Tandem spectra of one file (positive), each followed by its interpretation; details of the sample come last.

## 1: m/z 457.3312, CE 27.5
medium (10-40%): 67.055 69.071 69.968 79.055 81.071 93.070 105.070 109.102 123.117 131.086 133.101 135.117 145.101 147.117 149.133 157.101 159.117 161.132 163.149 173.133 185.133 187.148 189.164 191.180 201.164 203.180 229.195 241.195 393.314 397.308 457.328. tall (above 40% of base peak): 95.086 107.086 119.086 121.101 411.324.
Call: The ion is C29H45O4+.
Annotated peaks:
  m/z 67.055 C5H7+
  m/z 69.071 C5H9+
  m/z 79.055 C6H7+
  m/z 81.071 C6H9+
  m/z 93.070 C7H9+
  m/z 95.086 C7H11+
  m/z 105.070 C8H9+
  m/z 107.086 C8H11+
  m/z 109.102 C8H13+
  m/z 119.086 C9H11+
  m/z 121.101 C9H13+
  m/z 123.117 C9H15+
  m/z 131.086 C10H11+
  m/z 133.101 C10H13+
  m/z 135.117 C10H15+
  m/z 145.101 C11H13+
  m/z 147.117 C11H15+
  m/z 149.133 C11H17+
  m/z 157.101 C12H13+
  m/z 159.117 C12H15+
  m/z 161.132 C12H17+
  m/z 163.149 C12H19+
  m/z 173.133 C13H17+
  m/z 185.133 C14H17+
  m/z 187.148 C14H19+
  m/z 189.164 C14H21+
  m/z 191.180 C14H23+
  m/z 201.164 C15H21+
  m/z 203.180 C15H23+
  m/z 229.195 C17H25+
  m/z 241.195 C18H25+
  m/z 457.328 C29H45O4+ precursor

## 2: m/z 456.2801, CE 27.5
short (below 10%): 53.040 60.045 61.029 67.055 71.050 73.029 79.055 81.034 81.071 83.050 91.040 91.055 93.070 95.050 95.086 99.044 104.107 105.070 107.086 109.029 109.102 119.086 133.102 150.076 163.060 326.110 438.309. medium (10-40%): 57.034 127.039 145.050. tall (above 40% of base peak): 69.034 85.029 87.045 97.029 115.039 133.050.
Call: [M+NH4]+ of C20H38O10; a weak lead is CCCCCCCCOC1OC(COC2OC(C)C(O)C(O)C2O)C(O)C(O)C1O or something close to it. Likely class: Fatty Acyls.
Annotated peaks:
  m/z 57.034 C3H5O+
  m/z 61.029 C2H5O2+
  m/z 67.055 C5H7+
  m/z 69.034 C4H5O+
  m/z 71.050 C4H7O+
  m/z 79.055 C6H7+
  m/z 81.034 C5H5O+
  m/z 81.071 C6H9+
  m/z 85.029 C4H5O2+
  m/z 87.045 C4H7O2+
  m/z 91.040 C3H7O3+
  m/z 91.055 C7H7+
  m/z 95.050 C6H7O+
  m/z 95.086 C7H11+
  m/z 97.029 C5H5O2+
  m/z 99.044 C5H7O2+
  m/z 105.070 C8H9+
  m/z 107.086 C8H11+
  m/z 109.029 C6H5O2+
  m/z 115.039 C5H7O3+
  m/z 119.086 C9H11+
  m/z 127.039 C6H7O3+
  m/z 133.050 C5H9O4+
  m/z 145.050 C6H9O4+
  m/z 150.076 C5H12NO4+
  m/z 163.060 C6H11O5+

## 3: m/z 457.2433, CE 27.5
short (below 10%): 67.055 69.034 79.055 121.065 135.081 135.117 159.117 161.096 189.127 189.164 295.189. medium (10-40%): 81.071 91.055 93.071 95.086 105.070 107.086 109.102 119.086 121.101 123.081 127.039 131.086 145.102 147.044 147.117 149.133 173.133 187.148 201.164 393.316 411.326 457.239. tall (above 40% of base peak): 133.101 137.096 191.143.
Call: C23H37O9+; most likely C23H36O9 as [M+H]+. No structure assigned.
Structure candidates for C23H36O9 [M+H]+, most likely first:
  CC1=CC(=O)CC(C)(C)C1C=CC(C)OC1OC(COC(=O)CC(C)O)C(O)C(O)C1O (in silico), p=0.07
  CC1=CC(=O)CC(C)(C)C1C=CC(C)OC1OC(CO)C(O)C(OC(=O)CC(C)O)C1O (in silico), p=0.05
  none of these, p=0.88
Annotated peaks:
  m/z 67.055 C5H7+
  m/z 69.034 C4H5O+
  m/z 79.055 C6H7+
  m/z 81.071 C6H9+
  m/z 91.055 C7H7+
  m/z 93.071 C7H9+
  m/z 95.086 C7H11+
  m/z 105.070 C8H9+
  m/z 107.086 C8H11+
  m/z 109.102 C8H13+
  m/z 119.086 C9H11+
  m/z 121.065 C8H9O+
  m/z 121.101 C9H13+
  m/z 123.081 C8H11O+
  m/z 127.039 C6H7O3+
  m/z 131.086 C10H11+
  m/z 133.101 C10H13+
  m/z 135.081 C9H11O+
  m/z 135.117 C10H15+
  m/z 137.096 C9H13O+
  m/z 145.102 C11H13+
  m/z 147.044 C9H7O2+
  m/z 147.117 C11H15+
  m/z 149.133 C11H17+
  m/z 159.117 C12H15+
  m/z 161.096 C11H13O+
  m/z 173.133 C13H17+
  m/z 187.148 C14H19+
  m/z 189.127 C13H17O+
  m/z 189.164 C14H21+
  m/z 191.143 C13H19O+
  m/z 201.164 C15H21+
  m/z 457.239 C23H37O9+ precursor

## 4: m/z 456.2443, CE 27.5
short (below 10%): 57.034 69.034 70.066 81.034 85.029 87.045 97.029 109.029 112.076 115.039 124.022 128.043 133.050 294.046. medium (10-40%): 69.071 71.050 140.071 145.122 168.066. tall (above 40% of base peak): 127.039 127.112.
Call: Tentative composition C19H38NO11+.
Annotated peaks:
  m/z 69.034 C4H5O+
  m/z 69.071 C5H9+
  m/z 71.050 C4H7O+
  m/z 85.029 C4H5O2+
  m/z 87.045 C4H7O2+
  m/z 97.029 C5H5O2+
  m/z 109.029 C6H5O2+
  m/z 115.039 C5H7O3+
  m/z 127.039 C6H7O3+
  m/z 127.112 C8H15O+
  m/z 133.050 C5H9O4+
  m/z 145.122 C8H17O2+
  m/z 168.066 C8H10NO3+

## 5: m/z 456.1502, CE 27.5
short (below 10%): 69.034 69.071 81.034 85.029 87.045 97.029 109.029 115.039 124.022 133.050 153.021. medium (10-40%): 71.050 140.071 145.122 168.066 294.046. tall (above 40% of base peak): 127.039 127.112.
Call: C20H26NO11+; most likely C20H25NO11 as [M+H]+. No structure assigned.
Annotated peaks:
  m/z 69.034 C4H5O+
  m/z 69.071 C5H9+
  m/z 71.050 C4H7O+
  m/z 85.029 C4H5O2+
  m/z 97.029 C5H5O2+
  m/z 109.029 C6H5O2+
  m/z 115.039 C5H7O3+
  m/z 127.039 C6H7O3+
  m/z 127.112 C8H15O+
  m/z 133.050 C5H9O4+
  m/z 140.071 C7H10NO2+
  m/z 145.122 C8H17O2+
  m/z 168.066 C8H10NO3+
  m/z 294.046 C9H12NO10+

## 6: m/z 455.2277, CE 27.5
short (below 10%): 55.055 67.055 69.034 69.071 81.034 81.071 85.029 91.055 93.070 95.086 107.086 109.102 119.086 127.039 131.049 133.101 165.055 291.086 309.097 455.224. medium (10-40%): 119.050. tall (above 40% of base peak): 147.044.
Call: C23H35O9+; most likely C23H34O9 as [M+H]+. No structure assigned.
Annotated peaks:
  m/z 91.055 C7H7+
  m/z 119.050 C8H7O+
  m/z 147.044 C9H7O2+
  m/z 165.055 C9H9O3+
  m/z 455.224 C23H35O9+ precursor

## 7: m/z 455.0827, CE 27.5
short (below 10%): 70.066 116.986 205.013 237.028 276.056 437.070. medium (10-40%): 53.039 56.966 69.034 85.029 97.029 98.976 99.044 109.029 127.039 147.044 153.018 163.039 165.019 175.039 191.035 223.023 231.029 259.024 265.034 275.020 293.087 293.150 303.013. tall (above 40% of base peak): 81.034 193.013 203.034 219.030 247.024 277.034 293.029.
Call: Neutral losses: C6H12O6 to 275.020. By mass alone: 127.039 C6H7O3+, 109.029 C6H5O2+, 99.044 C5H7O2+. Formula: undetermined. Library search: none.

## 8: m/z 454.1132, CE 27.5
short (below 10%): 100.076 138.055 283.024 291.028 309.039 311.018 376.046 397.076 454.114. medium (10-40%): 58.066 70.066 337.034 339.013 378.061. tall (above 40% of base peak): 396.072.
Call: Formula candidates: C23H20NO9+ (76% of fragment height). Assuming C23H20NO9+: fragments: 396.072 C20H14NO8+, 378.061 C20H12NO7+, 70.066 C4H8N+, 58.066 C3H8N+. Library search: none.

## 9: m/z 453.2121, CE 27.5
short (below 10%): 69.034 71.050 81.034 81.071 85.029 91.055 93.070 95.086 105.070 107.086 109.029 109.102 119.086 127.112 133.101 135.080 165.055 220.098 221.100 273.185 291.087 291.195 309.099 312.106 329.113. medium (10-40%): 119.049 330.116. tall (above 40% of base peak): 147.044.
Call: C23H33O9+; most likely C23H32O9 as [M+H]+. No structure assigned.
Annotated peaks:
  m/z 81.034 C5H5O+
  m/z 91.055 C7H7+
  m/z 119.049 C8H7O+
  m/z 127.112 C8H15O+
  m/z 135.080 C9H11O+
  m/z 147.044 C9H7O2+
  m/z 165.055 C9H9O3+
  m/z 291.087 C15H15O6+
  m/z 291.195 C18H27O3+

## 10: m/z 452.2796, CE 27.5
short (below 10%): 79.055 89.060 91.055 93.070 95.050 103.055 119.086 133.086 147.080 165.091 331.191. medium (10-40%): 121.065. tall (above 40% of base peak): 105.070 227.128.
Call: Formula candidates: C28H38NO4+ (83% of fragment height). Top candidate: [M+H]+ of C28H37NO4. Assuming C28H38NO4+: fragment formulas: 227.128 C12H19O4+, 165.091 C10H13O2+, 121.065 C8H9O+, 105.070 C8H9+, 93.070 C7H9+, 79.055 C6H7+. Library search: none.

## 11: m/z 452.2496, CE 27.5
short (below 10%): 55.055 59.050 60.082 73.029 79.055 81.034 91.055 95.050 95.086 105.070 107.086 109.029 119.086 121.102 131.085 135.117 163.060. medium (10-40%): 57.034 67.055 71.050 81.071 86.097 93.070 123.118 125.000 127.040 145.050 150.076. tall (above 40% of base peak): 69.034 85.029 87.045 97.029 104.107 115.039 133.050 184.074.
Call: By mass alone: 163.060 C6H11O5+, 150.076 C5H12NO4+, 145.050 C6H9O4+, 135.117 C10H15+, 133.050 C5H9O4+, 127.040 C6H7O3+, 121.102 C9H13+, 119.086 C9H11+, 115.039 C5H7O3+, 109.029 C6H5O2+, 107.086 C8H11+, 105.070 C8H9+, 104.107 C5H14NO+, 97.029 C5H5O2+, 95.050 C6H7O+, 93.070 C7H9+, 91.055 C7H7+, 86.097 C5H12N+. Formula: undetermined. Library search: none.

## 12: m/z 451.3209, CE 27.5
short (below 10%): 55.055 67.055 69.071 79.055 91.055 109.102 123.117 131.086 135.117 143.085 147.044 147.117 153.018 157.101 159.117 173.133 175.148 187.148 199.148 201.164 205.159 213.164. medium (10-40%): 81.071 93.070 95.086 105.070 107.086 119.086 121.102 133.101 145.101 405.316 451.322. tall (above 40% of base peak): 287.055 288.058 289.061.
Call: Tentative composition C30H43O3+. Some main peaks are unassigned, so the spectrum may be mixed.

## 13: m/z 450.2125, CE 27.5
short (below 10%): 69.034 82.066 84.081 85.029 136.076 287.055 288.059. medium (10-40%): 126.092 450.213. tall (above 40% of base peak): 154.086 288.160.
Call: Tentative composition C23H32NO8+.
Annotated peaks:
  m/z 69.034 C4H5O+
  m/z 84.081 C5H10N+
  m/z 85.029 C4H5O2+
  m/z 126.092 C7H12NO+
  m/z 154.086 C8H12NO2+
  m/z 288.160 C17H22NO3+
  m/z 450.213 C23H32NO8+ precursor

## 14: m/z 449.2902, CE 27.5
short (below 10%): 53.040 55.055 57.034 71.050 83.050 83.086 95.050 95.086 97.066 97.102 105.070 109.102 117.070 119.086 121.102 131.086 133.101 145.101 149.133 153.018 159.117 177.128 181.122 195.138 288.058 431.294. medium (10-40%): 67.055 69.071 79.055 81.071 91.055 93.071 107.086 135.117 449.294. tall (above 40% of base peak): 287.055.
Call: The ion is C26H41O6+.
Annotated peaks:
  m/z 55.055 C4H7+
  m/z 57.034 C3H5O+
  m/z 67.055 C5H7+
  m/z 69.071 C5H9+
  m/z 79.055 C6H7+
  m/z 81.071 C6H9+
  m/z 83.050 C5H7O+
  m/z 83.086 C6H11+
  m/z 91.055 C7H7+
  m/z 93.071 C7H9+
  m/z 95.086 C7H11+
  m/z 97.066 C6H9O+
  m/z 105.070 C8H9+
  m/z 107.086 C8H11+
  m/z 117.070 C9H9+
  m/z 119.086 C9H11+
  m/z 121.102 C9H13+
  m/z 131.086 C10H11+
  m/z 133.101 C10H13+
  m/z 135.117 C10H15+
  m/z 145.101 C11H13+
  m/z 149.133 C11H17+
  m/z 153.018 C7H5O4+
  m/z 159.117 C12H15+
  m/z 449.294 C26H41O6+ precursor

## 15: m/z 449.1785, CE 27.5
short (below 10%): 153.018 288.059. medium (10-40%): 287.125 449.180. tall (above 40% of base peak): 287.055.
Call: C21H30NaO9+; most likely C21H30O9 as [M+Na]+. No structure assigned.

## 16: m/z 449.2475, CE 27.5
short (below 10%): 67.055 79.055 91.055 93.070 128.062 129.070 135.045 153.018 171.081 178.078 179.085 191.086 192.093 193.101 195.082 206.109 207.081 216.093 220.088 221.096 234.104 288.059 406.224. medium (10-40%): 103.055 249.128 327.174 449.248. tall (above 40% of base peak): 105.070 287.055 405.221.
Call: By mass alone: 105.070 C8H9+, 103.055 C8H7+, 91.055 C7H7+. Formula: undetermined. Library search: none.

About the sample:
Study organism: Punica granatum
MS platform: Q Exactive
Dataset: Reference metabolome of Punica granatum, several tissues, redundant spectra removed
